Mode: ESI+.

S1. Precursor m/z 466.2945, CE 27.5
strong (>30%): 328.2628 [C22H34NO+ (C7H6O3 lost)]
medium (5-30%): 57.0706 [C4H9+] 91.0546 [C7H7+] 96.0446 [C5H6NO+] 105.0701 [C8H9+] 129.0698 [C10H9+] 130.0650 [C9H8N+] 144.0807 [C10H10N+] 146.0962 [C10H12N+] 236.2003 [C15H26NO+] 329.2661
weak (<5%): 55.0550 67.0549 71.0862 [C5H11+] 79.0548 81.0705 83.0860 85.1017 95.0857 117.0698 121.0284 [C7H5O2+] 128.0618 310.2519
-> Tentative composition C29H40NO4+. (p = 0.80).

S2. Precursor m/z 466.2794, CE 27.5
strong (>30%): 286.2161 [C19H28NO+ (C6H12O6 lost)]
medium (5-30%): 57.0707 [C4H9+] 71.0862 [C5H11+] 130.0651 [C9H8N+] 132.0807 [C9H10N+] 287.2195 304.2266 [C19H30NO2+ (C6H10O5 lost)]
weak (<5%): 81.0705 85.0288 85.1017 91.0546 95.0859 [C7H11+] 106.0654 160.0755 [C10H10NO+] 304.0531 466.2793 [C25H40NO7+ precursor]
-> Tentative composition C25H40NO7+. (p = 0.87).

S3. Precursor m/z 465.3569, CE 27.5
strong (>30%): 139.0388 [C7H7O3+] 181.0493 [C9H9O4+]
medium (5-30%): 55.0550 [C4H7+] 57.0707 [C4H9+] 67.0549 [C5H7+] 69.0705 [C5H9+] 71.0861 [C5H11+] 81.0705 [C6H9+] 83.0860 [C6H11+] 85.1017 [C6H13+] 97.1015 [C7H13+] 99.0443 [C5H7O2+] 109.1013 [C8H13+] 137.0595 [C8H9O2+] 153.0542 [C8H9O3+] 169.0491 [C8H9O4+] 303.0502 429.3366 [C28H45O3+ (2 H2O lost)] 447.3448 465.3576 [C28H49O5+ precursor]
weak (<5%): 55.0185 [C3H3O+] 79.0547 83.0134 83.0497 93.0701 95.0859 [C7H11+] 99.0079 [C4H3O3+] 111.0440 111.1169 125.0594 127.0387 [C6H7O3+] 173.1169 182.0525 251.1274 401.3399 419.3514 [C27H47O3+ (CH2O2 lost)]
-> Ion C28H49O5+, likely [M+H]+ of C28H48O5; structure open. (p = 0.79).

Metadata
Species named by the depositors: Houttuynia cordata
Instrument: Q Exactive
Study: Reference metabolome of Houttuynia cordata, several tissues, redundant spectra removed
